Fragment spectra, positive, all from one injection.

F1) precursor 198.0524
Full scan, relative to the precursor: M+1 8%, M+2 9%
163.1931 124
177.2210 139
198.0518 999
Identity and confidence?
Ion formula C7H13KNO3+; adduct and structure open. Another ion of the same compound would help confirm this. tR 7.0 min. Energy setting: 50.

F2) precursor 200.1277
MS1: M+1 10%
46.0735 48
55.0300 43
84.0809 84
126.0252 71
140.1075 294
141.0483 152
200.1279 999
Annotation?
Ion formula probably C10H18NO3+. Estimated probability 0.58. tR 7.0 min. Energy setting: 50.
Assigned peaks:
- m/z 84.0809 C5H10N+ loss of C5H8O3
- m/z 140.1075 C8H14NO+ loss of C2H4O2
- m/z 200.1279 precursor

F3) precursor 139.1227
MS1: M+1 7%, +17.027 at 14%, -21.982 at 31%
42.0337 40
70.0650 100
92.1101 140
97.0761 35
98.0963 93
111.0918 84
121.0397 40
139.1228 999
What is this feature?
Ion formula C8H15N2+; adduct and structure open. Estimated probability 1.00. tR 7.0 min. Energy setting: 50.
Assigned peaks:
- m/z 42.0337 C2H4N+ loss of C6H11N
- m/z 70.0650 C4H8N+ loss of C4H7N
- m/z 97.0761 C5H9N2+ loss of C3H6
- m/z 98.0963 C6H12N+ loss of C2H3N
- m/z 111.0918 C6H11N2+ loss of C2H4
- m/z 139.1228 precursor

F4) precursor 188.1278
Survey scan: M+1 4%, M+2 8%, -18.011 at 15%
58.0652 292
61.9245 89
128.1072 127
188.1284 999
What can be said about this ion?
Ion C9H18NO3+, likely [M+H]+ of C9H17NO3; structure open. Estimated probability 0.89. tR 7.0 min. Energy setting: 50.
Assigned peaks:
- m/z 58.0652 C3H8N+ loss of C6H10O3
- m/z 128.1072 C7H14NO+ loss of C2H4O2
- m/z 188.1284 precursor

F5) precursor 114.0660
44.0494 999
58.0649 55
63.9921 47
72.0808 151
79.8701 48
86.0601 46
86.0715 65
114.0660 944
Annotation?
[M+H]+ of C4H7N3O, probably Creatinine, CN1CC(=O)NC1=N. Likely class: Carboxylic acids and derivatives. Estimated probability 0.87. tR 7.0 min. Energy setting: 50.
Structure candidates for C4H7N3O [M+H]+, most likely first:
- Creatinine, CN1CC(=O)NC1=N: 0.87
- none of these: 0.13
Assigned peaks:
- m/z 44.0494 C2H6N+ loss of C2H2N2O
- m/z 58.0649 C3H8N+ loss of CN2O
- m/z 86.0715 C3H8N3+ loss of CO
- m/z 114.0660 precursor

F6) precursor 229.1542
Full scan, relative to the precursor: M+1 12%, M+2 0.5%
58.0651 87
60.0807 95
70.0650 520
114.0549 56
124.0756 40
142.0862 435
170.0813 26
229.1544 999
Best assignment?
[M]+ of C11H21N2O3, probably Tmap, CC(C(=O)N1CCCC1C(=O)[O-])[N+](C)(C)C. Likely class: Carboxylic acids and derivatives. Estimated probability 0.70. tR 7.0 min. Energy setting: 50.
Structure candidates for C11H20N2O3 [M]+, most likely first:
- Tmap, CC(C(=O)N1CCCC1C(=O)[O-])[N+](C)(C)C: 0.70
- none of these: 0.30
Assigned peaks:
- m/z 58.0651 C3H8N+ loss of C8H13NO3
- m/z 60.0807 C3H10N+ protonated trimethylamine
- m/z 70.0650 C4H8N+ pyrrolinium (proline/pyrrolidine immonium)
- m/z 114.0549 C5H8NO2+ loss of C6H13NO
- m/z 124.0756 C7H10NO+ loss of C4H11NO2
- m/z 142.0862 C7H12NO2+ loss of C4H9NO
- m/z 170.0813 C8H12NO3+ loss of C3H9N
- m/z 229.1544 precursor

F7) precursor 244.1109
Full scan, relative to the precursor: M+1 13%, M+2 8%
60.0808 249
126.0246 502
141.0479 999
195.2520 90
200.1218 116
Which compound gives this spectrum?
[M+H]+ of C10H17N3O2S, probably S-methyl-ergothioneine, CSc1ncc(CC(C(=O)[O-])[N+](C)(C)C)[nH]1. Likely class: Carboxylic acids and derivatives. Estimated probability 0.81. tR 7.1 min. Energy setting: 50.
Structure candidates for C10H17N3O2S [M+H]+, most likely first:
- S-methyl-ergothioneine, CSc1ncc(CC(C(=O)[O-])[N+](C)(C)C)[nH]1: 0.81
- none of these: 0.19
Assigned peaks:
- m/z 60.0808 C3H10N+ protonated trimethylamine
- m/z 126.0246 C5H6N2S+•
- m/z 141.0479 C6H9N2S+ loss of C4H9NO2
- m/z 200.1218 C9H18N3S+ loss of CO2

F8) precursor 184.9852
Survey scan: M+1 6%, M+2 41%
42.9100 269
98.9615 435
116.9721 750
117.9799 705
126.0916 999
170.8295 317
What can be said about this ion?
Likely inorganic or metal-containing ion. This scan alone may not settle the call. Estimated probability 0.78. tR 7.1 min. Energy setting: 50.

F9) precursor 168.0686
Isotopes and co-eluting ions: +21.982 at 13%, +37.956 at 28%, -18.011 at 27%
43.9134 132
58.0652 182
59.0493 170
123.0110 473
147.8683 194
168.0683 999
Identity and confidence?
Ion C5H14NO3S+, likely [M+H]+ of C5H13NO3S; structure open. Estimated probability 0.79. tR 7.1 min. Energy setting: 50.
Structure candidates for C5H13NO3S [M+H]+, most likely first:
- 3-(dimethylamino)propane-1-sulfonic acid, CN(C)CCCS(=O)(=O)O: 0.16
- 3-(ethylamino)propane-1-sulfonic acid, CCNCCCS(=O)(=O)O: 0.09
- 2-(ethoxymethylsulfonyl)ethanamine, CCOCS(=O)(=O)CCN: 0.04
- none of these: 0.71
Assigned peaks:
- m/z 58.0652 C3H8N+ loss of C2H6O3S
- m/z 59.0493 C3H7O+ loss of C2H7NO2S
- m/z 123.0110 C3H7O3S+ loss of C2H7N
- m/z 168.0683 precursor

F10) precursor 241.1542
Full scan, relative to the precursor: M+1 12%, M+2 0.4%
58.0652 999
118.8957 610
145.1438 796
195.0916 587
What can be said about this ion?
Ion formula probably C12H21N2O3+. Some main peaks are unassigned, so the spectrum may be mixed. tR 7.1 min. Energy setting: 50.

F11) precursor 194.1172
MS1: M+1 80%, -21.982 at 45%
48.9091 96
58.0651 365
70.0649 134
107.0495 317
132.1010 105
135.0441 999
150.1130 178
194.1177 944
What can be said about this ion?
Precursor loses C3H9N to 135.0441. By mass alone: 70.0649 C4H8N+, 58.0651 C3H8N+. tR 7.1 min. Energy setting: 50.

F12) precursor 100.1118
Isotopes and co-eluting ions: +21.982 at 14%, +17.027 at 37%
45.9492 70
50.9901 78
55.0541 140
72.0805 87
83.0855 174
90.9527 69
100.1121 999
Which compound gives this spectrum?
Ion C6H14N+, likely [M+H]+ of C6H13N; structure open. Estimated probability 0.84. tR 7.1 min. Energy setting: 50.
Structure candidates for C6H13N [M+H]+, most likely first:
- Cyclohexylamine, NC1CCCCC1: 0.12
- 2,2,3,3-tetramethylaziridine, CC1(C)NC1(C)C: 0.04
- none of these: 0.84
Assigned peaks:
- m/z 55.0541 C4H7+ loss of C2H7N
- m/z 72.0805 C4H10N+ loss of C2H4
- m/z 83.0855 C6H11+ loss of NH3
- m/z 100.1121 precursor

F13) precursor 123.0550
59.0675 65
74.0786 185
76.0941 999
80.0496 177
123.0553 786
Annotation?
Ion formula probably C6H7N2O+. May be an in-source fragment. Some main peaks are unassigned, so the spectrum may be mixed. The spectrum may be mixed. tR 7.1 min. Energy setting: 50.

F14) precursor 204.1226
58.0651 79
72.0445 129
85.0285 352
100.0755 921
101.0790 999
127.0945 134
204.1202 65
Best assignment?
Ion formula C9H18NO4+; adduct and structure open. Estimated probability 0.98. The spectrum may be mixed. tR 7.1 min. Energy setting: 50.
Assigned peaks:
- m/z 58.0651 C3H8N+ loss of C6H10O4
- m/z 72.0445 C3H6NO+ loss of C6H12O3
- m/z 85.0285 C4H5O2+ loss of C5H13NO2
- m/z 100.0755 C5H10NO+ loss of C4H8O3

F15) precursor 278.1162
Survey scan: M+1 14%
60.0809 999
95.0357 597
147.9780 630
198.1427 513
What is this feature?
Ion formula C10H20N3O4S+; adduct and structure open. This scan alone may not settle the call. Estimated probability 0.93. tR 7.1 min. Energy setting: 50.
Assigned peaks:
- m/z 60.0809 C3H10N+
- m/z 95.0357 C5H5NO+•

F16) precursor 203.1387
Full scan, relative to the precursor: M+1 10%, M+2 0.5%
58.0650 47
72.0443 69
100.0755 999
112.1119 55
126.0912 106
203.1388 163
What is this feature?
Tentatively N-Acetylisoputreanine, CC(=O)NCCCNCCCC(=O)O (C9H18N2O3, [M+H]+). Likely class: Carboxylic acids and derivatives. Estimated probability 0.68. tR 7.1 min. Energy setting: 50.
Structure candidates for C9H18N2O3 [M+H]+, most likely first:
- N-Acetylisoputreanine, CC(=O)NCCCNCCCC(=O)O: 0.68
- none of these: 0.32
Assigned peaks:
- m/z 58.0650 C3H8N+ loss of C6H11NO3
- m/z 72.0443 C3H6NO+ loss of C6H13NO2
- m/z 100.0755 C5H10NO+ loss of C4H9NO2
- m/z 112.1119 C7H14N+ loss of C2H5NO3
- m/z 126.0912 C7H12NO+ loss of C2H7NO2
- m/z 203.1388 precursor

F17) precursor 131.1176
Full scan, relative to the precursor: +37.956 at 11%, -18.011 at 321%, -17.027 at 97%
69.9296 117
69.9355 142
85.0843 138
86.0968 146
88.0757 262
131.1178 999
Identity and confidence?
Ion C6H15N2O+, likely [M+H]+ of C6H14N2O; structure open. Estimated probability 0.81. tR 7.1 min. Energy setting: 50.
Structure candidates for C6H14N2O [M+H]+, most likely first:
- isoleucinamide, CCC(C)C(N)C(N)=O: 0.11
- CC(C)CC(N)C(N)=O: 0.05
- 2-[2-aminoprop-2-enyl(methyl)amino]ethanol, C=C(N)CN(C)CCO: 0.03
- none of these: 0.81
Assigned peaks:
- m/z 86.0968 C5H12N+ loss of CH3NO
- m/z 88.0757 C4H10NO+ loss of C2H5N
- m/z 131.1178 precursor

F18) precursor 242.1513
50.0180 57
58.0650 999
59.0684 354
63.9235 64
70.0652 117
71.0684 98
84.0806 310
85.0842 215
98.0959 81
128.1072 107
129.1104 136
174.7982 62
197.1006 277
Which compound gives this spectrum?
By mass alone: 128.1072 C7H14NO+, 98.0959 C6H12N+, 84.0806 C5H10N+, 70.0652 C4H8N+, 58.0650 C3H8N+. The spectrum may be mixed. tR 7.1 min. Energy setting: 50.

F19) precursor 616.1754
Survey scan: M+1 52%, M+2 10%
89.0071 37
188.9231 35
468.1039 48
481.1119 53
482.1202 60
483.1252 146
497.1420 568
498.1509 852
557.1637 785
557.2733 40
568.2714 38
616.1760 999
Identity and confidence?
Ranked ion formulas (unconfirmed): C28H30N3O13+ 0.09. tR 7.1 min. Energy setting: 50.

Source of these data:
Mass spectrometer: Thermo Orbitrap Exploris 240
Run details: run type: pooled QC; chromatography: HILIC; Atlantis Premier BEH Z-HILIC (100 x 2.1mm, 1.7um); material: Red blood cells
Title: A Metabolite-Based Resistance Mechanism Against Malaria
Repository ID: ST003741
